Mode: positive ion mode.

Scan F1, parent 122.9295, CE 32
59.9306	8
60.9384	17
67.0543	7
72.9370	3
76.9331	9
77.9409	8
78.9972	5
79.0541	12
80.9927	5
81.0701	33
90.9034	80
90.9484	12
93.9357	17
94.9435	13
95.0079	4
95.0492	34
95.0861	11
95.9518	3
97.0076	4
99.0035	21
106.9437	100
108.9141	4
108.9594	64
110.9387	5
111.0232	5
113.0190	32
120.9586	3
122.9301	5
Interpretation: Neutral losses: CH4O to 90.9034. The spectrum may be mixed. Retention time: 571 s.

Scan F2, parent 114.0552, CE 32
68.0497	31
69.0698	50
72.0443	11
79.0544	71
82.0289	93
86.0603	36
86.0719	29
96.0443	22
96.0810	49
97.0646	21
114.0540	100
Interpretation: C5H8NO2+; most likely C5H7NO2 as [M+H]+. No structure assigned. The spectrum may be mixed. Retention time: 571 s.

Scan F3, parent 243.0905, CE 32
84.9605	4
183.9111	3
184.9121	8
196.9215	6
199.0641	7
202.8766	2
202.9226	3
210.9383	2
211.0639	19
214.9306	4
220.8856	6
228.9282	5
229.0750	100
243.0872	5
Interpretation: Reads as metal adduct ion. A better scan would help confirm this. Estimated probability 0.87. Retention time: 571 s.

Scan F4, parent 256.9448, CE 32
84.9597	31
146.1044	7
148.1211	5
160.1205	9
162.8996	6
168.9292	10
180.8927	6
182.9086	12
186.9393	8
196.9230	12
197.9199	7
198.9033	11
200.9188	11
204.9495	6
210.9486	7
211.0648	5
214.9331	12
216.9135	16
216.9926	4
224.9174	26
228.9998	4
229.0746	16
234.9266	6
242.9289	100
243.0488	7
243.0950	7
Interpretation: Reads as inorganic or metal-containing ion. Estimated probability 0.80. The spectrum may be mixed. Retention time: 571 s.

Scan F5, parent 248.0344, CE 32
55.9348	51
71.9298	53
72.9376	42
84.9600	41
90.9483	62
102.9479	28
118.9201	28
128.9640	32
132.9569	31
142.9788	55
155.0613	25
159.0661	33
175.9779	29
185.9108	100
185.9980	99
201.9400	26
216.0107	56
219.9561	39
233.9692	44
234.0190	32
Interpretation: Reads as inorganic or metal-containing ion. Estimated probability 0.80. Retention time: 571 s.

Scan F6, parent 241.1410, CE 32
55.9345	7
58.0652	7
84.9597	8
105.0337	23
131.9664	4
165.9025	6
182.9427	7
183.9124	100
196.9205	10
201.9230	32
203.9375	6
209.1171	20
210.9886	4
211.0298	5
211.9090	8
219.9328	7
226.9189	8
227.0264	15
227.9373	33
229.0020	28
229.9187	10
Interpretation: Ion formula probably C17H19O+. What was isolated is the M+2 isotope of that ion. The spectrum may be mixed. Retention time: 572 s.

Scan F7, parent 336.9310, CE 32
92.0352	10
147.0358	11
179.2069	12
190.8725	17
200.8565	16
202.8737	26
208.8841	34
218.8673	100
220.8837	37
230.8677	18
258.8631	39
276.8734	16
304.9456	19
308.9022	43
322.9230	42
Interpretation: Reads as inorganic or metal-containing ion. Estimated probability 0.80. The spectrum may be mixed. Retention time: 572 s.

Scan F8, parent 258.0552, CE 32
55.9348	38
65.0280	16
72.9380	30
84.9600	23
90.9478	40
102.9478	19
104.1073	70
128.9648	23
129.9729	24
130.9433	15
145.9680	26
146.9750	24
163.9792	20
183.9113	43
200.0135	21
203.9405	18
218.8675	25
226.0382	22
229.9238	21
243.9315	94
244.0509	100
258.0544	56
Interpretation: Reads as inorganic or metal-containing ion. Estimated probability 0.80. The spectrum may be mixed. Retention time: 572 s.

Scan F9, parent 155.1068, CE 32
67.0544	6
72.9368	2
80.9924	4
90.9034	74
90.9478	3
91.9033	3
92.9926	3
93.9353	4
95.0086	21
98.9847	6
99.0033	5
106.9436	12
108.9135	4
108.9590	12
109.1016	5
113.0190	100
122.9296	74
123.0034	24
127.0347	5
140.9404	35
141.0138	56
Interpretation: The ion is C9H15O2+. Possibly formed in the source. Some main peaks are unassigned, so the spectrum may be mixed. The spectrum may be mixed. Retention time: 572 s.

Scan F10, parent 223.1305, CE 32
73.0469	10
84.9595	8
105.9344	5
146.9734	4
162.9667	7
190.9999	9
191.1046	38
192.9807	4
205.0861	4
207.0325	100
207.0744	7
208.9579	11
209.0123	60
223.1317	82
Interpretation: Reads as siloxane background ion. Estimated probability 0.95. The spectrum may be mixed. Retention time: 572 s.

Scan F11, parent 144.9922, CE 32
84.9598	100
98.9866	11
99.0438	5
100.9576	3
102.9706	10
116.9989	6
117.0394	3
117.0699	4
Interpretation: Reads as inorganic or metal-containing ion. Estimated probability 0.80. The spectrum may be mixed. Retention time: 572 s.

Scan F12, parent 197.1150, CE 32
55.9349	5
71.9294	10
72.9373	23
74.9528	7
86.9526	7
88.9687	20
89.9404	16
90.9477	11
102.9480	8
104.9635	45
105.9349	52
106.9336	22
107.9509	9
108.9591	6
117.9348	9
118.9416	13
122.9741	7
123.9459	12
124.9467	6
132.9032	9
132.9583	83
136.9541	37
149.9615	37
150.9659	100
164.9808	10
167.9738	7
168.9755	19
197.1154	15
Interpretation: Reads as inorganic or metal-containing ion. Estimated probability 0.80. The spectrum may be mixed. Retention time: 572 s.

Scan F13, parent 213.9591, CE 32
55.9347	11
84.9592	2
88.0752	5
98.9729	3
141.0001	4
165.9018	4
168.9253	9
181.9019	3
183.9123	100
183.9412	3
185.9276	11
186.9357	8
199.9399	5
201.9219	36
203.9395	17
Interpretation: Reads as inorganic or metal-containing ion. Estimated probability 0.80. Retention time: 572 s.

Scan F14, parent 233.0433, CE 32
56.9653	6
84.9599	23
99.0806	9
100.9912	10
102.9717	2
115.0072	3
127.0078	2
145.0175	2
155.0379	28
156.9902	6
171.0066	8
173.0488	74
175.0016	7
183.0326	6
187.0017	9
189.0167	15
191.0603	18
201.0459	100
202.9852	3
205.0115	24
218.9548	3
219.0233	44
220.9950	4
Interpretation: No annotation. The spectrum may be mixed. Retention time: 572 s.

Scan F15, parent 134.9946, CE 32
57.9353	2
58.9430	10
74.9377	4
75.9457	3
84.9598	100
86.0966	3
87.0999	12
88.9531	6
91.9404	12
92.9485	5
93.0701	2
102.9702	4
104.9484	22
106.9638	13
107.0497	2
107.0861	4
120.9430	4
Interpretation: Reads as inorganic or metal-containing ion. Estimated probability 0.80. Retention time: 573 s.

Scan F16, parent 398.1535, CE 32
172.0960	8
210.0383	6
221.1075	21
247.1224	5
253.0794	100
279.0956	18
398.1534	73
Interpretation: Likely O=C(O)COCCN1CCN(C2=Nc3ccccc3Sc3ccccc32)CC1 (C21H23N3O3S, [M+H]+). Estimated probability 0.75. Retention time: 573 s.
Ranked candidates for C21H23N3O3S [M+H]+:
  O=C(O)COCCN1CCN(C2=Nc3ccccc3Sc3ccccc32)CC1 (0.75)
  none of these (0.25)
Peak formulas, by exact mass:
  m/z 398.1534 C21H24N3O3S+ (precursor)
  m/z 279.0956 C17H15N2S+
  m/z 253.0794 C15H13N2S+
  m/z 247.1224 C17H15N2+
  m/z 221.1075 C15H13N2+
  m/z 210.0383 C13H8NS+ (*C1=Nc2ccccc2Sc2ccccc21)
  m/z 172.0960 C8H14NO3+

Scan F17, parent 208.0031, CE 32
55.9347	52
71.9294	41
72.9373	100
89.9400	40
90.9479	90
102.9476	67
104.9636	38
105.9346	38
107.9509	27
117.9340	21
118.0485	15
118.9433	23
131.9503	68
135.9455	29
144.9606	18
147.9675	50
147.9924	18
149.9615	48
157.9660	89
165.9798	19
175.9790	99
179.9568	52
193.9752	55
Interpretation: Reads as inorganic or metal-containing ion. Estimated probability 0.80. Retention time: 573 s.

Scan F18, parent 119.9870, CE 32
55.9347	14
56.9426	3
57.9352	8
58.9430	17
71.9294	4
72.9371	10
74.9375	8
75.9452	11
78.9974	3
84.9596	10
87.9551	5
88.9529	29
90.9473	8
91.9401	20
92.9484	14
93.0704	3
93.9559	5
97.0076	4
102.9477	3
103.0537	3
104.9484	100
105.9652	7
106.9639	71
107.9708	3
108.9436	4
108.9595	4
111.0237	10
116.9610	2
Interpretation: Reads as inorganic or metal-containing ion. Estimated probability 0.80. The spectrum may be mixed. Retention time: 573 s.

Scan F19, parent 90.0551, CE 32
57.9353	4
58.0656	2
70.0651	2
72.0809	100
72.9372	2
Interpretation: Ion formula probably C3H8NO2+. Some main peaks are unassigned, so the spectrum may be mixed. The spectrum may be mixed. Retention time: 573 s.

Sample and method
Organism or sample type: Homo sapiens
MS platform: Thermo Q Exactive HF-X Orbitrap
Material: NIST SRM 1950 blood plasma
Run type: standard
Sample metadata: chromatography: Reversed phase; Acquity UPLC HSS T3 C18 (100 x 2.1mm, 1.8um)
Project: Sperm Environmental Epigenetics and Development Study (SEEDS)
